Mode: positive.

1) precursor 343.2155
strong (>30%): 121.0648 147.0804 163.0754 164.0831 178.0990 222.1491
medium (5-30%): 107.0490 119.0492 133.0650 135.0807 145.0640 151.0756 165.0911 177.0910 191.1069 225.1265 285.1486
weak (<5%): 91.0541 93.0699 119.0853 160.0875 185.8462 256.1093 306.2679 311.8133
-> Fragments with one fitting formula: 165.0911 C10H13O2+, 135.0807 C9H11O+, 121.0648 C8H9O+, 107.0490 C7H7O+. RT 333 s.

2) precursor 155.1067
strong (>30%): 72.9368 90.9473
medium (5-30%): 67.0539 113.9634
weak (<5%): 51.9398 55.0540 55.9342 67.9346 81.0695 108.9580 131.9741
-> C9H15O2+; most likely C9H14O2 as [M+H]+. No structure assigned. Some main peaks are unassigned, so the spectrum may be mixed. RT 336 s.

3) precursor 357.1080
strong (>30%): 256.0841 [C14H12N2O3+•] 284.0793 [C15H12N2O4+•]
medium (5-30%): 135.0439 [C8H7O2+] 267.0496 267.0777
-> Tentative composition C18H17N2O6+. Another ion of the same compound would help confirm this. Confidence 0.75. RT 341 s.

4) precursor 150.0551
strong (>30%): 67.9345 104.0491 [C7H6N+ (CH2O2 lost)] 132.0441 [C8H6NO+ (H2O lost)]
medium (5-30%): 51.9399 55.9343 71.9290 72.9368 80.0493 [C5H6N+ (C3H2O2 lost)] 90.9475 94.0648 [C6H8N+ (C2O2 lost)] 99.0029 113.9635 116.9660 122.0191 122.0596 [C7H8NO+ (CO lost)] 123.0438 [C7H7O2+ (HCN lost)] 126.9718 131.9735 135.1041 150.0545 [precursor]
weak (<5%): 75.0311 85.9452 95.0487 [C6H7O+ (C2HNO lost)] 137.8810
-> Tentative composition C8H8NO2+. The call may need more than this one scan. Confidence 0.54. RT 350 s.
Possible structures for C8H7NO2 [M+H]+ (probability): 5,6-Dihydroxyindole, Oc1cc2cc[nH]c2cc1O 15%; not listed 85%

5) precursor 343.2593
strong (>30%): 67.0539 [C5H7+] 107.0489 [C7H7O+] 109.1009 [C8H13+] 155.1065 [C9H15O2+]
medium (5-30%): 71.0489 [C4H7O+] 81.0697 [C6H9+] 91.0538 [C7H7+] 95.0852 [C7H11+] 108.0523 119.0852 [C9H11+] 137.0961 [C9H13O+] 151.0750 [C9H11O2+] 172.1335 [C9H18NO2+] 173.1172 [C9H17O3+] 189.0916 190.0947 253.1187
weak (<5%): 83.0856 93.0698 [C7H9+] 111.0803 121.1015 133.1011 145.0648 [C10H9O+] 145.1007 146.0684 161.0965 175.0708 [C6H11N2O4+] 209.1348 284.1387 321.7713
-> Tentative composition C18H35N2O4+. Confidence 0.83. RT 344 s.
Possible structures for C9H17NO2 [2M+H]+ (probability): 9-oxononanamide, NC(=O)CCCCCCCC=O 30%; not listed 70%

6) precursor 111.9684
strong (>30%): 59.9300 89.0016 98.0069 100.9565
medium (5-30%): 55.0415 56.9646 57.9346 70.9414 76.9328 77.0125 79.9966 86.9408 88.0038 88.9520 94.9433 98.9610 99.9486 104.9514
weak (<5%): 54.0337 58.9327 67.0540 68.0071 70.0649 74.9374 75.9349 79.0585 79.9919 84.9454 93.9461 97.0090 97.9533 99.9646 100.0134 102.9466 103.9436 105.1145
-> Reads as inorganic or metal-containing ion. Confidence 0.80. RT 337 s.

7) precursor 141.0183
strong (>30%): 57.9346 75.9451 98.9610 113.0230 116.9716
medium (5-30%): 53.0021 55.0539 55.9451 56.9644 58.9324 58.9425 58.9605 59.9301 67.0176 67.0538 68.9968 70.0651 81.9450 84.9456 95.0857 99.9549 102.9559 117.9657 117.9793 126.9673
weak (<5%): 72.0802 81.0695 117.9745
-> C6H5O4+; most likely C6H4O4 as [M+H]+. No structure assigned. Some main peaks are unassigned, so the spectrum may be mixed. RT 339 s.

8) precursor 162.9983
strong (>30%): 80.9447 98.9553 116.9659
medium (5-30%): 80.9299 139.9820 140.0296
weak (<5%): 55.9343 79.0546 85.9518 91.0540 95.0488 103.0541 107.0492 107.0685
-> Reads as inorganic or metal-containing ion. Confidence 0.80. RT 350 s.

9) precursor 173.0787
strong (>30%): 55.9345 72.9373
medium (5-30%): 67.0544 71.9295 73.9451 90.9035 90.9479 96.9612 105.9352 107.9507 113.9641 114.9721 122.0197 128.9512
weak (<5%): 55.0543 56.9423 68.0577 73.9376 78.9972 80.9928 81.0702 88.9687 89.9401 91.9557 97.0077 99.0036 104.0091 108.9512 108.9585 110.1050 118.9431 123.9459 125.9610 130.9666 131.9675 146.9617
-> Reads as inorganic or metal-containing ion. Confidence 0.80. RT 336 s.

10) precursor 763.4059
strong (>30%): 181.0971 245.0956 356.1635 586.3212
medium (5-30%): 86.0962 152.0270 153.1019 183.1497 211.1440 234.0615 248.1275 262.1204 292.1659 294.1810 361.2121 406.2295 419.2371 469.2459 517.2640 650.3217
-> Fragments with one fitting formula: 153.1019 C8H13N2O+, 86.0962 C5H12N+. Possible markers: 86.0962 (leucine or isoleucine immonium). RT 344 s.

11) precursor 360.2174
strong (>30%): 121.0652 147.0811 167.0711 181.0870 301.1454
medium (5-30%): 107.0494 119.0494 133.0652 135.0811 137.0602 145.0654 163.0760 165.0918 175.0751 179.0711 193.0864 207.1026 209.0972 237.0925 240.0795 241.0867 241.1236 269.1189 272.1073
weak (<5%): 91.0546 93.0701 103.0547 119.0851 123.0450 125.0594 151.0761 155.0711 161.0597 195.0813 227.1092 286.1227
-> C21H30NO4+; most likely C21H26O4 as [M+NH4]+. No structure assigned. RT 349 s.

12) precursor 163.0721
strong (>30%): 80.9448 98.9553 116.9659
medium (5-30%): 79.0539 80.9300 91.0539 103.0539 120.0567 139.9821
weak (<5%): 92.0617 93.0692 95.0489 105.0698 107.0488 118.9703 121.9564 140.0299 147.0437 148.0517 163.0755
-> Fragments with one fitting formula: 91.0539 C7H7+, 79.0539 C6H7+. RT 333 s.

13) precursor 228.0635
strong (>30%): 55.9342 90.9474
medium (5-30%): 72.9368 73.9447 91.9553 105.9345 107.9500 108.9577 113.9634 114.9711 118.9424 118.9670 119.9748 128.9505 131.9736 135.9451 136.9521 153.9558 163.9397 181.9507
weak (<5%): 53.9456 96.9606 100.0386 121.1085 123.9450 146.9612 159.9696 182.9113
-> Likely iron adduct ion: FeC10H20S+. Confidence 0.70. RT 349 s.

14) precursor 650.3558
strong (>30%): 86.0960 [C5H12N+] 146.0596 [C9H8NO+] 183.1490 [C10H19N2O+] 216.1255 [C13H16N2O+•] 243.1125 [C14H15N2O2+] 275.1389 [C15H19N2O3+] 312.2069 [C19H26N3O+] 356.1961 [C20H26N3O3+] 468.2122 [C25H30N3O6+]
medium (5-30%): 98.0598 [C5H8NO+] 115.0861 [C5H11N2O+] 118.0646 [C8H8N+] 120.0802 [C8H10N+] 125.0704 [C6H9N2O+] 136.0747 [C8H10NO+] 137.0706 [C7H9N2O+] 153.0892 [C7H11N3O+•] 172.1116 [C12H14N+] 182.0807 [C9H12NO3+] 188.1433 [C13H18N+] 194.1405 211.1448 217.1335 [C13H17N2O+] 231.1489 [C14H19N2O+] 243.1487 [C15H19N2O+] 259.1437 [C15H19N2O2+] 282.1122 [C17H16NO3+] 287.1360 295.1656 [C15H23N2O4+] 310.1912 [C19H24N3O+] 321.1446 [C16H21N2O5+] 383.1962 [C22H27N2O4+] 395.1973 [C26H25N3O+•] 440.2168 [C24H30N3O5+] 509.2747 [C28H37N4O5+] 537.2687 [C29H37N4O6+]
-> C35H48N5O7+; most likely C35H47N5O7 as [M+H]+. No structure assigned. Confidence 0.70. RT 353 s.

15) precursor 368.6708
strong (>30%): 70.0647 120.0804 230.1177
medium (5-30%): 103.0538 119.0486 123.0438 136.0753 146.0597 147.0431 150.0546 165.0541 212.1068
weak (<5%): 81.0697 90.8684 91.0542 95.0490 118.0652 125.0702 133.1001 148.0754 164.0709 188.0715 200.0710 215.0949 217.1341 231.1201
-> Fragments with one fitting formula: 136.0753 C8H10NO+, 123.0438 C7H7O2+, 120.0804 C8H10N+, 103.0538 C8H7+, 70.0647 C4H8N+. Possible markers: 136.0753 (tyrosine immonium), 120.0804 (phenylalanine immonium), 70.0647 (proline immonium). RT 349 s.

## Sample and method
Species: Piper fimbriulatum
Sample metadata: method: Orbitrap ID-X, LC-MS/MS
Study: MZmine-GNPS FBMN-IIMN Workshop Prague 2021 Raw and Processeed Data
Keywords: Workshop, Test-Data, Non-targeted LC-MS/MS, Pepper
